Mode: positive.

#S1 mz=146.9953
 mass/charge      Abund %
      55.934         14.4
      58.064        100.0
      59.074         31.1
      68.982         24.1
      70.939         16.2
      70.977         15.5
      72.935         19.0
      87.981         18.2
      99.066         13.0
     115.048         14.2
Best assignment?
Reads as inorganic or metal-containing ion. This scan alone may not settle the call. It comes off at 0.7 min.

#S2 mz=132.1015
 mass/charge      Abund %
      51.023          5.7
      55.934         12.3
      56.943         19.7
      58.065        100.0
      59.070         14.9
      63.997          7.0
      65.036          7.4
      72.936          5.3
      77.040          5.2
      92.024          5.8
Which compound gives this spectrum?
Likely formula C6H13NO2 ([M+H]+, ion C6H14NO2+). It comes off at 0.8 min.
Peak formulas, by exact mass: 51.023 C4H3+ | 58.065 C3H8N+

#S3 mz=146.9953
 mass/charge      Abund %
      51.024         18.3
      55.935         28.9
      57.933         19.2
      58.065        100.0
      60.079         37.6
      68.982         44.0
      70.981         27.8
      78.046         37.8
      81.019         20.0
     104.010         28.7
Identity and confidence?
Reads as inorganic or metal-containing ion. This scan alone may not settle the call. It comes off at 0.8 min.

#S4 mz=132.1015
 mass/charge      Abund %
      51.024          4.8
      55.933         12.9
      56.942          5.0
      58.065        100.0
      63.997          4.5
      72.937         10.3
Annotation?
Likely formula C6H13NO2 ([M+H]+, ion C6H14NO2+). It comes off at 0.8 min.
Peak formulas, by exact mass: 51.024 C4H3+ | 58.065 C3H8N+

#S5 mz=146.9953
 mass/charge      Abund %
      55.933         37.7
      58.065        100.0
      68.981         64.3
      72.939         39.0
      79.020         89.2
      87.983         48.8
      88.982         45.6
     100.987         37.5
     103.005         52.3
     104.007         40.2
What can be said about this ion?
Reads as inorganic or metal-containing ion. This scan alone may not settle the call. It comes off at 0.8 min.

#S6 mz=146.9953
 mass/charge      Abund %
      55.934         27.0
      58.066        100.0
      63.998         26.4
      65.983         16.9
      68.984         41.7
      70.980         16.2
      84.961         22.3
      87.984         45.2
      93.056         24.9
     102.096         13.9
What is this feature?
Reads as inorganic or metal-containing ion. This scan alone may not settle the call. It comes off at 0.8 min.

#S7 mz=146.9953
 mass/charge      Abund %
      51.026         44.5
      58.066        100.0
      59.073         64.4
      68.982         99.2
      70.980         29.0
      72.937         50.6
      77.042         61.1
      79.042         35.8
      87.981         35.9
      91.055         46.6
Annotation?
Reads as inorganic or metal-containing ion. This scan alone may not settle the call. It comes off at 0.8 min.

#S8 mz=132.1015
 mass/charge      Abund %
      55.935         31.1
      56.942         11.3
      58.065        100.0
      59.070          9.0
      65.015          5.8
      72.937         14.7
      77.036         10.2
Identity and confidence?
Likely formula C6H13NO2 ([M+H]+, ion C6H14NO2+). It comes off at 0.8 min.
Peak formulas, by exact mass: 58.065 C3H8N+

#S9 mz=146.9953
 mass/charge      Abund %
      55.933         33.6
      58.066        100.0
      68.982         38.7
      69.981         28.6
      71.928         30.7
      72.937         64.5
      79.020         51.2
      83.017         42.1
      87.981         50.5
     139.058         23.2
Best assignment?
Reads as inorganic or metal-containing ion. This scan alone may not settle the call. It comes off at 0.8 min.

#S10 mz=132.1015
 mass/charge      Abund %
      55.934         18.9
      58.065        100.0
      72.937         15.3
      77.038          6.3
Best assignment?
Likely formula C6H13NO2 ([M+H]+, ion C6H14NO2+). It comes off at 0.8 min.
Peak formulas, by exact mass: 58.065 C3H8N+

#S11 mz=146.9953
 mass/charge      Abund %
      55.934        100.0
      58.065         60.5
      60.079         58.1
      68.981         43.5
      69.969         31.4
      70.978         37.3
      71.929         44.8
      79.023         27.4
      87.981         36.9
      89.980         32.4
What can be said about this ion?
Reads as inorganic or metal-containing ion. This scan alone may not settle the call. It comes off at 0.8 min.

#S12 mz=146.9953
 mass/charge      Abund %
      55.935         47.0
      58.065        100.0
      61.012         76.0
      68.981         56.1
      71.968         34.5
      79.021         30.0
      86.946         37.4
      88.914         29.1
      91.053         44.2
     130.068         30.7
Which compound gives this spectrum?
Reads as inorganic or metal-containing ion. This scan alone may not settle the call. It comes off at 0.8 min.

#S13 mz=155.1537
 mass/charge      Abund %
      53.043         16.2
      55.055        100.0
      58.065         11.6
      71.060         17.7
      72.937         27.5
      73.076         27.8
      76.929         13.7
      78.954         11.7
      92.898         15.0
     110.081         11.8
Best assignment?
Likely formula C9H18N2 ([M+H]+, ion C9H19N2+). It comes off at 0.8 min.
Peak formulas, by exact mass: 55.055 C4H7+ | 58.065 C3H8N+ | 71.060 C3H7N2+ | 73.076 C3H9N2+
Possible structures for C9H18N2 [M+H]+ (probability): N-cyclohexyl-N-methylethanimidamide, CC(=N)N(C)C1CCCCC1 5% | N-ethyl-N-[(E)-2-methylidenebutylideneamino]ethanamine, C=C(C=NN(CC)CC)CC 5% | something else 90%

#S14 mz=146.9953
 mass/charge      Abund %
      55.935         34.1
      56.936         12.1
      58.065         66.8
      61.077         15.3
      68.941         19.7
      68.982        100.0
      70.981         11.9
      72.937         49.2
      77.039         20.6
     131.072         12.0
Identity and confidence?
Reads as inorganic or metal-containing ion. This scan alone may not settle the call. It comes off at 0.9 min.

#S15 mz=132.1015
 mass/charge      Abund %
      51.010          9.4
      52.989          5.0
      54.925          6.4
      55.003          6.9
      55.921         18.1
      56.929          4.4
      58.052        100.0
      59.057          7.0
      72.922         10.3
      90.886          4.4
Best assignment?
The ion is C6H14NO2+. Much of the strong signal is not assigned to this ion. It comes off at 0.9 min.

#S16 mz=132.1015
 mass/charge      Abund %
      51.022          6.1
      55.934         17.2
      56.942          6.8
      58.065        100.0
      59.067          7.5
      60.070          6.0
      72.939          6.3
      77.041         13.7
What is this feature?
The ion is C6H14NO2+. This scan alone may not settle the call. It comes off at 0.9 min.
Peak formulas, by exact mass: 51.022 C4H3+ | 58.065 C3H8N+

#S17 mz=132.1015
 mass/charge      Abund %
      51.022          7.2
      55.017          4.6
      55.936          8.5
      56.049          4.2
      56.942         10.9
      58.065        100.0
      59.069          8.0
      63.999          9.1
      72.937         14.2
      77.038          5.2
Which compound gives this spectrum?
Likely formula C6H13NO2 ([M+H]+, ion C6H14NO2+). It comes off at 0.9 min.
Peak formulas, by exact mass: 51.022 C4H3+ | 55.017 C3H3O+ | 56.049 C3H6N+ | 58.065 C3H8N+

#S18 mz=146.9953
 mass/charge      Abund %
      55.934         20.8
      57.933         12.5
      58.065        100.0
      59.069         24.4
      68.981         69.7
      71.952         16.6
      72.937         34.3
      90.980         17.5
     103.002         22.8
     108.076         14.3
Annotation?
Reads as inorganic or metal-containing ion. This scan alone may not settle the call. It comes off at 0.9 min.

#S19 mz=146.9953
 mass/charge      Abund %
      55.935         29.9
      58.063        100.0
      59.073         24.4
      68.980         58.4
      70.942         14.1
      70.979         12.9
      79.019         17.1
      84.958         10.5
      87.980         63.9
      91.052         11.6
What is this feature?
Reads as inorganic or metal-containing ion. This scan alone may not settle the call. It comes off at 0.9 min.

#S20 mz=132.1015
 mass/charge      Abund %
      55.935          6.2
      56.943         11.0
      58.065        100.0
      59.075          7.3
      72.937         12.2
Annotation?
Likely formula C6H13NO2 ([M+H]+, ion C6H14NO2+). Class: Carboxylic acids and derivatives. It comes off at 0.9 min.
Peak formulas, by exact mass: 58.065 C3H8N+

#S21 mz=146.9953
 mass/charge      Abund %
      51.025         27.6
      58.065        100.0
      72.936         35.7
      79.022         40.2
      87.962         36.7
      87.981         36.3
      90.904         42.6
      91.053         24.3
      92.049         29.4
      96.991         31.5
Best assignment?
Reads as inorganic or metal-containing ion. This scan alone may not settle the call. It comes off at 1.0 min.

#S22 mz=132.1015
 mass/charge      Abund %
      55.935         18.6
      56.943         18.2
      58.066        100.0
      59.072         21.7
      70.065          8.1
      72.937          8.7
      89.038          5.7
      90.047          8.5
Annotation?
Likely formula C6H13NO2 ([M+H]+, ion C6H14NO2+). Class: Carboxylic acids and derivatives. It comes off at 1.0 min.
Peak formulas, by exact mass: 58.066 C3H8N+ | 70.065 C4H8N+

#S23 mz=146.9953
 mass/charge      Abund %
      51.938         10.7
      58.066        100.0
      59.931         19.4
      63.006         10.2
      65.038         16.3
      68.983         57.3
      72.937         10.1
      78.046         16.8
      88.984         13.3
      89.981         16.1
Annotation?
Reads as inorganic or metal-containing ion. This scan alone may not settle the call. It comes off at 1.0 min.

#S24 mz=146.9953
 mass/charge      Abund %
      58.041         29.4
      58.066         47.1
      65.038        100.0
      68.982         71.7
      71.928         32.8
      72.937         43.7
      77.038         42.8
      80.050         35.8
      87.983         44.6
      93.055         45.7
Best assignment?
Reads as inorganic or metal-containing ion. This scan alone may not settle the call. It comes off at 1.0 min.

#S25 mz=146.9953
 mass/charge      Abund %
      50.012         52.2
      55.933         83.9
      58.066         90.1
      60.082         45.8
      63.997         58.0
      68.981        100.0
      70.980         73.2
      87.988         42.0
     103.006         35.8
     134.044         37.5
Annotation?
Reads as inorganic or metal-containing ion. This scan alone may not settle the call. It comes off at 1.0 min.

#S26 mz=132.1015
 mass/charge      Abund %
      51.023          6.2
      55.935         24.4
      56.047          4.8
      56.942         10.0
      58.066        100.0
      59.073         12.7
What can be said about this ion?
The ion is C6H14NO2+. This scan alone may not settle the call. It comes off at 1.0 min.
Peak formulas, by exact mass: 51.023 C4H3+ | 58.066 C3H8N+

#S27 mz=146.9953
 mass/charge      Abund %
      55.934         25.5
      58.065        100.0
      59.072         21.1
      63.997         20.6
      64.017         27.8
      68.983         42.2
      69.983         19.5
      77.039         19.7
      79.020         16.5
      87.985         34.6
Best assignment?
Reads as inorganic or metal-containing ion. This scan alone may not settle the call. It comes off at 1.0 min.

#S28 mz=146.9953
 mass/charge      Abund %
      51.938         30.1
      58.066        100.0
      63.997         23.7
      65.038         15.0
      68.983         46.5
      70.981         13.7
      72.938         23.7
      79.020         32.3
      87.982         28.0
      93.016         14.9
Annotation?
Reads as inorganic or metal-containing ion. This scan alone may not settle the call. It comes off at 1.0 min.

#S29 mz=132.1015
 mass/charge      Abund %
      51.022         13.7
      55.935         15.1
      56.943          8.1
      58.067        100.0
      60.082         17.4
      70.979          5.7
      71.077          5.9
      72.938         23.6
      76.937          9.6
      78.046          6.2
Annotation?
Likely formula C6H13NO2 ([M+H]+, ion C6H14NO2+). Much of the strong signal is not assigned to this ion. It comes off at 1.0 min.

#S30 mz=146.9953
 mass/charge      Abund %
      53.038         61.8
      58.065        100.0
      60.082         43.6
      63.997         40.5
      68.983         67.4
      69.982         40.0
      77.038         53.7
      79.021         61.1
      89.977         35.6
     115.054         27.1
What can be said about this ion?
Reads as inorganic or metal-containing ion. This scan alone may not settle the call. It comes off at 1.0 min.

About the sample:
Species named by the depositors: Marine sponges, algae and tunicates
Study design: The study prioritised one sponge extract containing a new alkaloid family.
Run details: method: UPLC-QTOF MS/MS, Agilent 6545; extract: n-BuOH partition of EtOH extract; material: marine sponge n-BuOH extract
Project: Marine Specimens Lab
